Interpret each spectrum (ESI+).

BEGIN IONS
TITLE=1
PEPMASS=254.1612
195.1128 100 C10H15N2O2+ (CH5N3 lost)
167.1175 26 C9H15N2O+ (C2H5N3O lost)
125.0716 24 C6H9N2O+ (C5H11N3O lost)
254.1624 9 precursor
131.0017 9
98.0596 8 C5H8NO+ (C6H12N4O lost)
194.1281 7 C10H16N3O+ (CH4N2O lost)
196.1129 6
122.0946 4
135.0282 4
110.9771 4
126.0760 4
70.0675 4
END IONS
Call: Tentatively Verpacamide A, NC(N)=NCCCC1NC(=O)C2CCCN2C1=O or a related isomer (C11H19N5O2, [M+H]+). tR 0.7 min.
Structure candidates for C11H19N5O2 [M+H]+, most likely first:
Verpacamide A, NC(N)=NCCCC1NC(=O)C2CCCN2C1=O, p=0.68
none of these, p=0.32

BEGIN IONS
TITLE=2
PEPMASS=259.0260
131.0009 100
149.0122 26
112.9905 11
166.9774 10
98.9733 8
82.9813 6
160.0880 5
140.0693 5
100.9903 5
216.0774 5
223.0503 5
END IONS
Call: Likely metal adduct ion. tR 1.2 min.

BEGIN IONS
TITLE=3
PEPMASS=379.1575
379.1576 100 precursor
217.1068 11 C10H17O5+ (C4H11NaO5 lost)
186.9962 2
END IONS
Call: Tentative composition C14H28NaO10+. This scan alone may not settle the call. tR 1.4 min.
Structure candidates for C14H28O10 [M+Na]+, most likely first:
OCCOCCOCCOCCOC1OC(CO)C(O)C(O)C1O, p=0.09
CCC(O)C(O)C(O)C(O)CCOC1OC(CO)C(O)C(O)C1O, p=0.03
none of these, p=0.88

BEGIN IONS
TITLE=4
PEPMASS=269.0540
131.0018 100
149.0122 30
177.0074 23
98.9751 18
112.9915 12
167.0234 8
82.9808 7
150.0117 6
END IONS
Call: Likely metal adduct ion. tR 1.5 min.

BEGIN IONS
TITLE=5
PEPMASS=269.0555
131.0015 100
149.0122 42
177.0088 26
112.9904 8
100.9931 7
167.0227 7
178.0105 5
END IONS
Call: Likely metal adduct ion. tR 2.5 min.

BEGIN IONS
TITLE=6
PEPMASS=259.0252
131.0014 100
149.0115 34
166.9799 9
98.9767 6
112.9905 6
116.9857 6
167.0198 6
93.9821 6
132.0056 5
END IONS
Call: Likely metal adduct ion. tR 2.8 min.

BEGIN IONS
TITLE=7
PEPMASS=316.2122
216.1227 100 C10H18NO4+ (C6H12O lost)
159.0645 47 C7H11O4+ (C9H19NO lost)
316.2110 26 precursor
115.0392 22 C5H7O3+
176.0918 21 C7H14NO4+ (C9H16O lost)
99.0447 16 C5H7O2+
144.0652 9 C6H10NO3+ (C10H20O2 lost)
102.0929 6
160.0673 6
217.1266 5
85.0650 5 C5H9O+
84.0800 5 C5H10N+
126.0543 4
123.1174 4
184.1679 3
116.0425 2
128.1055 2
END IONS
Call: Tentatively COC(=O)CCC(=O)OCCN1C(C)(C)CC(O)CC1(C)C (C16H29NO5, [M+H]+). tR 3.0 min.
Structure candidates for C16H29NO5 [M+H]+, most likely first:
COC(=O)CCC(=O)OCCN1C(C)(C)CC(O)CC1(C)C, p=0.65
C=C(CC(=O)OC)OOCCN1C(C)(C)CC(O)CC1(C)C, p=0.06
COC(=O)CCC(=O)OCCN1C(C)(C)CCC(O)C1(C)C, p=0.03
none of these, p=0.26

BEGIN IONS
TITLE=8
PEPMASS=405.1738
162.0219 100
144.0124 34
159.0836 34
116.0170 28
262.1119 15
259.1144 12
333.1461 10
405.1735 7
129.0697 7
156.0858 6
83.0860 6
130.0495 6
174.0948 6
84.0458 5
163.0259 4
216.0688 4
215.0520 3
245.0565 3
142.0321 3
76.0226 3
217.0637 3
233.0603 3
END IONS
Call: Small ions: 130.0495 C5H8NO3+, 129.0697 C10H9+, 83.0860 C6H11+. tR 3.4 min.

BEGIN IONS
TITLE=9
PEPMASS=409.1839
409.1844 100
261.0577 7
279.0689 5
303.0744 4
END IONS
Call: Tentative composition C19H30NaO8+. This scan alone may not settle the call. tR 3.5 min.

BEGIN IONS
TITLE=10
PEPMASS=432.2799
89.0604 100 C4H9O2+
133.0855 89 C6H13O3+
177.1124 41 C8H17O4+
415.2560 25
END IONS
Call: Likely Nonaethylene glycol, OCCOCCOCCOCCOCCOCCOCCOCCOCCO (C18H38O10, [M+NH4]+). Likely class: Organooxygen compounds. tR 3.7 min.
Structure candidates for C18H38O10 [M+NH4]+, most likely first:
Nonaethylene glycol, OCCOCCOCCOCCOCCOCCOCCOCCOCCO, p=0.88
none of these, p=0.12

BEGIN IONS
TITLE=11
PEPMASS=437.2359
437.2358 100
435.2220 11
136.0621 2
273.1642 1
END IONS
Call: Ion formula C18H38NaO10+; adduct and structure open. Another ion of the same compound would help confirm this. tR 3.7 min.

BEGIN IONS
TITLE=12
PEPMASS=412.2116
184.0733 100 C5H15NO4P+
104.1062 27 C5H14NO+
124.9996 17 C2H6O4P+
185.0765 16
412.2132 14 precursor
394.1896 6
229.1437 6 C12H21O4+ (C5H14NO4P lost)
166.0633 5 C5H13NO3P+
409.1854 5
END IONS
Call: Tentatively the lipid LPC 9:1;O (C17H34NO8P, [M+H]+). tR 3.8 min.

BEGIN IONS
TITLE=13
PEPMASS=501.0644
303.0504 100 C15H11O7+ (C6H7NaO6 lost)
325.0316 97 C15H10NaO7+ (C6H8O6 lost)
377.0179 31
304.0524 27
340.9984 27
359.0087 26
326.0349 15
395.0274 12
501.0633 11 precursor
199.0207 8 C6H8NaO6+
342.0007 7
378.0202 6
324.0253 6
396.0349 5
360.0125 4
419.0226 4
305.0512 3
401.0151 2
343.0405 2
379.0199 2
END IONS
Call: Tentatively Quercetin-3-O-glucuronide, O=C(O)C1OC(Oc2c(-c3ccc(O)c(O)c3)oc3cc(O)cc(O)c3c2=O)C(O)C(O)C1O or a related isomer (C21H18O13, [M+Na]+). Likely class: Flavonoids. tR 4.0 min.
Structure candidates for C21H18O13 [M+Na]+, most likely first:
Quercetin-3-O-glucuronide, O=C(O)C1OC(Oc2c(-c3ccc(O)c(O)c3)oc3cc(O)cc(O)c3c2=O)C(O)C(O)C1O, p=0.30
Hypolaetin 8-glucuronide, O=C(O)C1OC(Oc2c(O)cc(O)c3c(=O)cc(-c4ccc(O)c(O)c4)oc23)C(O)C(O)C1O, p=0.07
O=C(O)C1OC(Oc2cc3oc(-c4ccc(O)c(O)c4)cc(=O)c3c(O)c2O)C(O)C(O)C1O, p=0.05
none of these, p=0.58

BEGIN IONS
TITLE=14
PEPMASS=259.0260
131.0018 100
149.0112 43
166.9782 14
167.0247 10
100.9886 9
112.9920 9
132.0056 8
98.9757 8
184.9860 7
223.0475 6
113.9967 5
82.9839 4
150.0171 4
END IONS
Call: Likely metal adduct ion. tR 4.1 min.

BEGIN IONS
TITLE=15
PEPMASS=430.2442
216.1229 100 C10H18NO4+
159.0655 38 C7H11O4+
123.1173 20 C9H15+
115.0393 16 C5H7O3+
217.1259 14
99.0447 8 C5H7O2+
102.0906 8 C5H12NO+
430.2396 7 precursor
242.1402 5
84.0806 4
176.0929 3
81.0696 3
160.0692 2
124.1193 2
END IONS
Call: Likely COC(=O)CCC(=O)OCCN1C(C)(C)CC(OC(=O)CCC(=O)OC)CC1(C)C (C21H35NO8, [M+H]+). tR 4.1 min.
Structure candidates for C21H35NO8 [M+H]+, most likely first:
COC(=O)CCC(=O)OCCN1C(C)(C)CC(OC(=O)CCC(=O)OC)CC1(C)C, p=0.78
none of these, p=0.22

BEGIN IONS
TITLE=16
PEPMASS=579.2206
579.2216 100 precursor
382.1421 15 C22H22O6+•
367.1138 7
383.1430 7
368.1249 5 C21H20O6+•
564.1979 5 C29H33NaO10+•
END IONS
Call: Tentative composition C30H36NaO10+. tR 4.2 min.
Structure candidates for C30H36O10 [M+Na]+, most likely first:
COc1cc(C(O)C(CO)Oc2ccc(C3Oc4c(OC)cc(CCCO)cc4C3CO)cc2OC)ccc1O, p=0.41
COc1cc(CC2COC(c3ccc(OC(CO)C(O)c4ccc(O)c(OC)c4)c(OC)c3)C2CO)ccc1O, p=0.06
COc1cc(C(O)C(CO)Oc2cc3c(cc2OC)CC(CO)C(CO)C3c2ccc(O)c(OC)c2)ccc1O, p=0.03
none of these, p=0.50

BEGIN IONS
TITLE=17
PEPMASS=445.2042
445.2053 100 precursor
333.0801 43 C11H18NaO10+ (C8H16 lost)
334.0848 6
313.1641 5 C16H25O6+ (C3H9NaO4 lost)
335.0913 3
336.0984 2
201.0394 2
140.0698 1
END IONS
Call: Tentatively 1-Octen-3-yl primeveroside, C=CC(CCCCC)OC1OC(COC2OCC(O)C(O)C2O)C(O)C(O)C1O or a related isomer (C19H34O10, [M+Na]+). tR 4.5 min.
Structure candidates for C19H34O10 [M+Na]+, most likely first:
1-Octen-3-yl primeveroside, C=CC(CCCCC)OC1OC(COC2OCC(O)C(O)C2O)C(O)C(O)C1O, p=0.34
none of these, p=0.66

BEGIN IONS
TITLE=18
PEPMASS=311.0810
156.0766 100 C6H10N3O2+ (C6H5NO2S lost)
108.0445 41 C6H6NO+
156.0112 36 C6H6NO2S+ (C6H9N3O2 lost)
92.0499 22 C6H6N+
311.0809 14 precursor
245.1034 12 C12H13N4O2+ (H2O2S lost)
154.0611 11 C6H8N3O2+ (C6H7NO2S lost)
173.0581 10
218.0230 9 C6H8N3O4S+ (C6H7N lost)
155.0685 7
157.0793 6
230.0801 4
141.0534 4
127.0505 4 C5H7N2O2+ (C7H8N2O2S lost)
109.0478 3
93.0552 2
157.0148 2
END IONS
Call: Likely Sulfadimethoxine, COc1cc(NS(=O)(=O)c2ccc(N)cc2)nc(OC)n1 (C12H14N4O4S, [M+H]+). tR 4.6 min.
Structure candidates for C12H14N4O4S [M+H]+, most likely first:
Sulfadimethoxine, COc1cc(NS(=O)(=O)c2ccc(N)cc2)nc(OC)n1, p=0.79
sulphamoprine, COc1cc(OC)nc(NS(=O)(=O)c2ccc(N)cc2)n1, p=0.09
Sulfadoxine, COc1ncnc(NS(=O)(=O)c2ccc(N)cc2)c1OC, p=0.05
none of these, p=0.07

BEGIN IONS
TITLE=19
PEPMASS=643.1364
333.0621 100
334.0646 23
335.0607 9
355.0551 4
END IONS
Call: Tentative composition C24H28N8NaO8S2+. tR 4.6 min.

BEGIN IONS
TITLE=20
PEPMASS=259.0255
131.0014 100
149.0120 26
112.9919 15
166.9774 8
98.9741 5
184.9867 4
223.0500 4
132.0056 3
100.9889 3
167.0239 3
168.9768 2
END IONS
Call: Likely metal adduct ion. tR 4.9 min.

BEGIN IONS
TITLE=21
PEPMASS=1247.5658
1247.5673 100 precursor
431.3135 8 C25H44NaO4+
433.3214 4
135.0033 2
272.2135 2 C19H28O+•
413.3027 2 C25H42NaO3+
END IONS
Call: Tentative composition C57H92NaO28+. tR 5.0 min.

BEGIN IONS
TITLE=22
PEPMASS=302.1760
216.1021 100 C13H14NO2+ (C5H10O lost)
270.1494 58 C17H20NO2+ (CH4O lost)
302.1746 42 precursor
173.0611 17
217.1065 15
271.1531 10
131.0001 9
117.0700 7 C9H9+ (C9H15NO3 lost)
253.1176 7
188.1066 7 C12H14NO+ (C6H10O2 lost)
197.1338 6
225.1281 5 C16H17O+ (C2H7NO2 lost)
145.1001 5
182.1021 5
END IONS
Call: Likely Spirotetramat BYI08330-enol, COC1CCC2(CC1)NC(=O)C(c1cc(C)ccc1C)=C2O (C18H23NO3, [M+H]+). tR 5.0 min.
Structure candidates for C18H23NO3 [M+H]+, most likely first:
Spirotetramat BYI08330-enol, COC1CCC2(CC1)NC(=O)C(c1cc(C)ccc1C)=C2O, p=0.81
COC1CCC2(C1)NC(=O)C(c1c(C)cc(C)cc1C)C2=O, p=0.05
none of these, p=0.14

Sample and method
Source given for the study: food metagenome
Instrument: maXis
Preparation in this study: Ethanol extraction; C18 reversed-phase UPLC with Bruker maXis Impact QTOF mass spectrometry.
Sample metadata: extract: ethanol; method: C18 RP-UPLC, Bruker maXis Impact QTOF; material: food
Title: ONR - Human Diet - QTOF
Accession: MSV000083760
